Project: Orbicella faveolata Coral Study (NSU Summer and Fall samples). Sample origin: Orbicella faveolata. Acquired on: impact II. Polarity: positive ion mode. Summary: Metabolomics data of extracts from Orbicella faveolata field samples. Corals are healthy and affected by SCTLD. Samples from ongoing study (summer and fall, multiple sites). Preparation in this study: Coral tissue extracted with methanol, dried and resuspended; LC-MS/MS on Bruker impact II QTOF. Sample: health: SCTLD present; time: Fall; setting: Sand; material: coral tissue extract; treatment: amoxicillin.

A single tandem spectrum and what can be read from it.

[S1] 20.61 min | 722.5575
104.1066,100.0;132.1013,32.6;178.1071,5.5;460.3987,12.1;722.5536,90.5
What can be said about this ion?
C42H76NO8+; most likely C42H75NO8 as [M+H]+. No structure assigned. Class: Glycerolipids. (p = 0.82).
Peak assignments: 104.1066 C5H14NO+; 132.1013 C6H14NO2+; 178.1071 C7H16NO4+; 460.3987 C26H54NO5+; 722.5536 C42H76NO8+ precursor
